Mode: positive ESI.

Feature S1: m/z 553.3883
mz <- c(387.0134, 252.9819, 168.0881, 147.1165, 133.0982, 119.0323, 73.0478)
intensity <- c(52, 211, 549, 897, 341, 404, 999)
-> Tentative composition C30H58NaO5S+. A better scan would help confirm this. Retention time: 1130 s.

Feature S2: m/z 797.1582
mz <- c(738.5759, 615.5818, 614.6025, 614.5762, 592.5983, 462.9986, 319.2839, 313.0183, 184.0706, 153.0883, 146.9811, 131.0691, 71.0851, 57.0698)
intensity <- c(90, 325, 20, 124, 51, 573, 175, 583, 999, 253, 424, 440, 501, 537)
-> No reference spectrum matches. No formula scored well. Small ions: 71.0851 C5H11+, 57.0698 C4H9+. Retention time: 1129 s.

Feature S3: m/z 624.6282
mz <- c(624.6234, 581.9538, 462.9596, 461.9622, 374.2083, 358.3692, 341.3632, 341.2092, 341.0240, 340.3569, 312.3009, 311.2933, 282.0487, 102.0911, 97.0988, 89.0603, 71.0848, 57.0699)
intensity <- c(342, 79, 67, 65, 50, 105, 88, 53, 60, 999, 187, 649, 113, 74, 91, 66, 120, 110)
ion <- c("C40H82NO3+ (precursor)", NA, NA, NA, NA, "C22H48NO2+", NA, NA, NA, "C22H46NO+", NA, "C20H39O2+", NA, "C5H12NO+", NA, NA, "C5H11+", "C4H9+")
-> [M+H]+ of C40H81NO3; a weak lead is 2-[2-hydroxyethyl(octadecyl)amino]ethyl octadecanoate, CCCCCCCCCCCCCCCCCCN(CCO)CCOC(=O)CCCCCCCCCCCCCCCCC or something close to it. Likely class: Fatty Acyls. (p = 0.67). Retention time: 1132 s.
Ranked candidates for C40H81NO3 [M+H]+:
2-[2-hydroxyethyl(octadecyl)amino]ethyl octadecanoate, CCCCCCCCCCCCCCCCCCN(CCO)CCOC(=O)CCCCCCCCCCCCCCCCC (67%)
not listed (33%)

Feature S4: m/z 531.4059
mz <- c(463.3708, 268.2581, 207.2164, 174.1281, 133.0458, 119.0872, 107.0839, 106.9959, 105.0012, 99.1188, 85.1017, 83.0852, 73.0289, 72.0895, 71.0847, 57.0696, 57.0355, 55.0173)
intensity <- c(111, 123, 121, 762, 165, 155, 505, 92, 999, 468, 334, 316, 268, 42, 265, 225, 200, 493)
ion <- c(NA, NA, NA, NA, NA, NA, NA, NA, "C3H5O2S+", NA, "C6H13+", "C6H11+", "C3H5O2+", NA, "C5H11+", "C4H9+", NA, "C3H3O+")
-> [M+H]+ of C30H58O5S; probably Didodecyl 3,3'-sulphinylbispropionate, CCCCCCCCCCCCOC(=O)CC[S+]([O-])CCC(=O)OCCCCCCCCCCCC or a near isomer. (p = 0.72). Retention time: 1131 s.
Ranked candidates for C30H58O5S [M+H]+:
Didodecyl 3,3'-sulphinylbispropionate, CCCCCCCCCCCCOC(=O)CC[S+]([O-])CCC(=O)OCCCCCCCCCCCC (72%)
not listed (28%)

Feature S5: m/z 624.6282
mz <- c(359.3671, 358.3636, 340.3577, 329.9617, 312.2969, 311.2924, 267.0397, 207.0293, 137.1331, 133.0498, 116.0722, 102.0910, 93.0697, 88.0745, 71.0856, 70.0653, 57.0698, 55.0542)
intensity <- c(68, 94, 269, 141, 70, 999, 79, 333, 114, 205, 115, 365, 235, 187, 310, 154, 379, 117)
ion <- c(NA, NA, "C22H46NO+", NA, NA, "C20H39O2+", NA, NA, "C10H17+", NA, NA, NA, "C7H9+", NA, "C5H11+", NA, "C4H9+", "C4H7+")
-> Tentative composition C40H82NO3+. (p = 0.85). Retention time: 1132 s.

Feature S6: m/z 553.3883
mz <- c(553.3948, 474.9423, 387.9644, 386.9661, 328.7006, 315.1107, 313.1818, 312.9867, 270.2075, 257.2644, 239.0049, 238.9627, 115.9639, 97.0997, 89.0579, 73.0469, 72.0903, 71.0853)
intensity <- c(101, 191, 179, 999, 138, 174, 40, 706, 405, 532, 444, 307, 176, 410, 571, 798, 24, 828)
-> Tentative composition C30H58NaO5S+. A better scan would help confirm this. Much of the strong signal is not assigned to this ion. Retention time: 1132 s.

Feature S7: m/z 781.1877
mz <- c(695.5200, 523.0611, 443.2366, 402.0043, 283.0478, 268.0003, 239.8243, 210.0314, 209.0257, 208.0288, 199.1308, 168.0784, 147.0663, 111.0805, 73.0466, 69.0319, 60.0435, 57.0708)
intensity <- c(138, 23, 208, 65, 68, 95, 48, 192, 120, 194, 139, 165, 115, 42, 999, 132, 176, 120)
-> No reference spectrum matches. No formula scored well. Small ions: 60.0435 C2H6NO+, 57.0708 C4H9+. Retention time: 1130 s.

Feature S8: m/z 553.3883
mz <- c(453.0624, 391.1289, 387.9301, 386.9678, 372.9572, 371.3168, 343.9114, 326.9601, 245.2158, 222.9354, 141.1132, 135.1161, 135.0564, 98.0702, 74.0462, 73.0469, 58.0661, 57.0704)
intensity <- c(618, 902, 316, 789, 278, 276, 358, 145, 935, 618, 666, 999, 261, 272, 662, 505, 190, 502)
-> Tentative composition C30H58NaO5S+. A better scan would help confirm this. Much of the strong signal is not assigned to this ion. Retention time: 1128 s.

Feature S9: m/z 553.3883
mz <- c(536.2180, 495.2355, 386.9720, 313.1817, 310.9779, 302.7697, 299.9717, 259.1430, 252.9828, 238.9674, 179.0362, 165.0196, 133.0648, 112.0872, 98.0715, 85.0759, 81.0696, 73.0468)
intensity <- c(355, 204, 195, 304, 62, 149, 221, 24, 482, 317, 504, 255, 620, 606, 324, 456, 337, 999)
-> Tentative composition C30H58NaO5S+. A better scan would help confirm this. Much of the strong signal is not assigned to this ion. Retention time: 1130 s.

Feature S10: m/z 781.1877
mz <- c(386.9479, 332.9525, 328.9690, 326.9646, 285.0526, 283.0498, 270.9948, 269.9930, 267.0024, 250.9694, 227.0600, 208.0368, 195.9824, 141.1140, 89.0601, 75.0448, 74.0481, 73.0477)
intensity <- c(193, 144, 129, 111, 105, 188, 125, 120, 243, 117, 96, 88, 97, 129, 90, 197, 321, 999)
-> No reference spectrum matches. No formula scored well. Small ions: 89.0601 C4H9O2+, 75.0448 C3H7O2+. Retention time: 1125 s.

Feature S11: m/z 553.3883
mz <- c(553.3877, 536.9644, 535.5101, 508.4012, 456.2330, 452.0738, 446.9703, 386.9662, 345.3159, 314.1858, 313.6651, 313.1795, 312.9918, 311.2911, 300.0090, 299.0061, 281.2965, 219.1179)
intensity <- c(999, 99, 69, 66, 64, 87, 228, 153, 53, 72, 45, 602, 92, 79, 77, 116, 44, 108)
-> Tentative composition C30H58NaO5S+. A better scan would help confirm this. Retention time: 1132 s.

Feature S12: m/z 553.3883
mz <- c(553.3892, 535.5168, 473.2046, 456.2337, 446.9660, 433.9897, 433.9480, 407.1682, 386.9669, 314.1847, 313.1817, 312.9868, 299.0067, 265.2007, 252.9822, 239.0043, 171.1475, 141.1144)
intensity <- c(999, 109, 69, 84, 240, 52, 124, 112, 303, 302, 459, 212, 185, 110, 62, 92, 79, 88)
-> Tentative composition C30H58NaO5S+. A better scan would help confirm this. Much of the strong signal is not assigned to this ion. Retention time: 1130 s.

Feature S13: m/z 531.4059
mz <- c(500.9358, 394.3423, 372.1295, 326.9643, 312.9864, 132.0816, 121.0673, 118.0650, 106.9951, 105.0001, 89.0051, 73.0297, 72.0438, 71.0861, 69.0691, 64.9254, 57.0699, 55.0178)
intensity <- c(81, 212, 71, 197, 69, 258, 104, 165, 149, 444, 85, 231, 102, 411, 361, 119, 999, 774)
ion <- c(NA, NA, NA, NA, NA, NA, "C5H13OS+", NA, NA, "C3H5O2S+", "C3H5OS+", NA, NA, "C5H11+", "C5H9+", NA, "C4H9+", "C3H3O+")
-> [M+H]+ of C30H58O5S; a weak lead is Didodecyl 3,3'-sulphinylbispropionate, CCCCCCCCCCCCOC(=O)CC[S+]([O-])CCC(=O)OCCCCCCCCCCCC or something close to it. (p = 0.58). Retention time: 1131 s.
Ranked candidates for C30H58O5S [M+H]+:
Didodecyl 3,3'-sulphinylbispropionate, CCCCCCCCCCCCOC(=O)CC[S+]([O-])CCC(=O)OCCCCCCCCCCCC (58%)
not listed (42%)

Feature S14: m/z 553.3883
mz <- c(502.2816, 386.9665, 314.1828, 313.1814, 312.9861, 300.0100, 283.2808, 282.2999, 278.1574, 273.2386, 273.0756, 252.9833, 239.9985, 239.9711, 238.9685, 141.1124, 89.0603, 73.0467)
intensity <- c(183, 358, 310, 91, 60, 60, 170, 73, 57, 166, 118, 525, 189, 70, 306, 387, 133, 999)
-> Tentative composition C30H58NaO5S+. A better scan would help confirm this. Much of the strong signal is not assigned to this ion. Retention time: 1128 s.

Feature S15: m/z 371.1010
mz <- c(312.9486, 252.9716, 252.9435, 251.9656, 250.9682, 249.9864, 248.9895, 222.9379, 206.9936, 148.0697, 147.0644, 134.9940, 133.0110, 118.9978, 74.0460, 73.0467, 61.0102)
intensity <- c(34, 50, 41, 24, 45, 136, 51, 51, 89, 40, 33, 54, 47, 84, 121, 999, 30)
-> Likely siloxane background ion. (p = 0.95). Retention time: 1127 s.

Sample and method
Instrument: 6545 Q-TOF LC/MS
Run type: blank
Study: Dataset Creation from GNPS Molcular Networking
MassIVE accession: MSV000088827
